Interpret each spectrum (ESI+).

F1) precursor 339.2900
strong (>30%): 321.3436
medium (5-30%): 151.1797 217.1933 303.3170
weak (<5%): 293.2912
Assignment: The ion is C21H39O3+. A better scan would help confirm this. Much of the strong signal is not assigned to this ion. Retention time: 15.4 min.

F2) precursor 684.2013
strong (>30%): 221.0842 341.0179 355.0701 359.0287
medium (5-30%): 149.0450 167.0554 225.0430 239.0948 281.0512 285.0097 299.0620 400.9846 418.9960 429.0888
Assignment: Reads as siloxane background ion. Estimated probability 0.95. Retention time: 15.7 min.

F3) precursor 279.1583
strong (>30%): 149.0234 [C8H5O3+]
medium (5-30%): 95.0856 [C7H11+] 109.1012 [C8H13+] 121.1012 [C9H13+] 123.1169 [C9H15+] 139.0751 [C8H11O2+] 243.2102 261.2217
weak (<5%): 123.0803 [C8H11O+] 137.0962 [C9H13O+] 137.1318 153.0918 181.1227 209.1539
Assignment: Likely formula C16H22O4 ([M+H]+, ion C16H23O4+). Estimated probability 0.96. Retention time: 15.8 min.
Structure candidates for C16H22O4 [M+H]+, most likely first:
  Dibutyl phthalate, CCCCOC(=O)c1ccccc1C(=O)OCCCC 20%
  Diisobutyl phthalate, CC(C)COC(=O)c1ccccc1C(=O)OCC(C)C 11%
  MEHP, CCCCC(CC)COC(=O)c1ccccc1C(=O)O 6%
  Octyl hydrogen phthalate, CCCCCCCCOC(=O)c1ccccc1C(=O)O 4%
  none of these 59%

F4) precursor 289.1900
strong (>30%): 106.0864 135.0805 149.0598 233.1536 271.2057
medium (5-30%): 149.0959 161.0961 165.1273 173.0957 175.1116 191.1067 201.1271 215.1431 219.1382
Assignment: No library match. Ranked ion formulas (unconfirmed): C17H25N2O2+ 0.17. By mass alone: 106.0864 C4H12NO2+. Retention time: 16.1 min.

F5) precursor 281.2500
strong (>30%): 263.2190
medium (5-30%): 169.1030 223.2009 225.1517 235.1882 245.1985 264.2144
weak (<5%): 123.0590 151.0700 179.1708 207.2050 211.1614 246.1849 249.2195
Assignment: Tentative composition C18H33O2+. A better scan would help confirm this. Much of the strong signal is not assigned to this ion. Retention time: 16.2 min.

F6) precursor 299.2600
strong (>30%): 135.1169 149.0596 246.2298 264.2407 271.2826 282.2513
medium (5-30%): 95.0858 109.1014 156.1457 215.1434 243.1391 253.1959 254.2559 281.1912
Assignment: Tentative composition C18H35O3+. Retention time: 16.3 min.

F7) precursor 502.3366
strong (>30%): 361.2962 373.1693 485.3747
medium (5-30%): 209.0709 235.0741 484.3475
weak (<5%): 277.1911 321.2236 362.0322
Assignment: The ion is C26H48NO8+. A better scan would help confirm this. Much of the strong signal is not assigned to this ion. Retention time: 16.4 min.

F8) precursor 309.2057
strong (>30%): 193.1222 [C12H17O2+] 221.1171 [C13H17O3+ (C5H12O lost)] 249.1848 [C16H25O2+ (C2H4O2 lost)] 253.1433 [C14H21O4+ (C4H8 lost)] 277.1799 [C17H25O3+ (CH4O lost)] 309.2060 [C18H29O4+ (precursor)]
medium (5-30%): 109.1013 [C8H13+] 115.0390 [C5H7O3+] 119.0492 [C8H7O+] 123.1169 [C9H15+] 135.0804 [C9H11O+] 175.1117 [C12H15O+] 179.1066 [C11H15O2+] 209.1169 [C12H17O3+]
Assignment: Likely formula C18H28O4 ([M+H]+, ion C18H29O4+). Estimated probability 0.72. Retention time: 16.4 min.

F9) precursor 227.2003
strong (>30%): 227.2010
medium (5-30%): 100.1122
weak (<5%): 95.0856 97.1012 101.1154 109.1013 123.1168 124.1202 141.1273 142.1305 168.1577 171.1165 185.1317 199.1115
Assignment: Tentative composition C14H27O2+. Retention time: 16.5 min.

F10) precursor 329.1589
strong (>30%): 98.9843 187.1116 [C13H15O+]
medium (5-30%): 149.0600 [C9H9O2+] 227.1422 268.2632 269.1898
weak (<5%): 174.9918 191.1070 199.1111 [C14H15O+] 213.1270 255.1198
Assignment: Tentative composition C16H25O7+. This spectrum alone may not be enough to confirm it. Estimated probability 0.58. Retention time: 16.5 min.

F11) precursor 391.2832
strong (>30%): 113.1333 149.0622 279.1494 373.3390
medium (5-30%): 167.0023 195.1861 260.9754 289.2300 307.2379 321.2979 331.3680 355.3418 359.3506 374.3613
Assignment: Tentative composition C24H39O4+. A better scan would help confirm this. Much of the strong signal is not assigned to this ion. Retention time: 16.6 min.

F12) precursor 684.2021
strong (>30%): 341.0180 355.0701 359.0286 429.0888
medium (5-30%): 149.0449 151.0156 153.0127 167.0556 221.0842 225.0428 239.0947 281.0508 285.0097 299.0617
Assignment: Reads as siloxane background ion. Estimated probability 0.95. Retention time: 16.7 min.

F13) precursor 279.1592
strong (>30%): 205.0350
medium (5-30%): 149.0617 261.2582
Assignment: The ion is C16H23O4+. A better scan would help confirm this. Much of the strong signal is not assigned to this ion. Retention time: 16.8 min.

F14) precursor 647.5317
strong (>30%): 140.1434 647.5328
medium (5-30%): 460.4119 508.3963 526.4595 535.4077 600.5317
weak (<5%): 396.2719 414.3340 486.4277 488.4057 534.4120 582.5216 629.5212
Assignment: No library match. Ranked ion formulas (unconfirmed): C37H72N2NaO5+ 0.13; C39H71N2O5+ 0.11. By mass alone: 140.1434 C9H18N+. Retention time: 17.0 min.

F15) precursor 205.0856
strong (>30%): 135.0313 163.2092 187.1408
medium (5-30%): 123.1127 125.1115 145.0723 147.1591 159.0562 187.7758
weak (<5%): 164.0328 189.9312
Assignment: The ion is C12H13O3+. A better scan would help confirm this. Much of the strong signal is not assigned to this ion. Retention time: 17.2 min.

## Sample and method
Species: Homo sapiens
MS platform: LTQ Orbitrap Velos
Run details: method: lipidomics LC-MS/MS, HSST3 column, positive mode; treatment: icMERS-CoV infection; material: primary lung fibroblasts; time: 12 h
Project: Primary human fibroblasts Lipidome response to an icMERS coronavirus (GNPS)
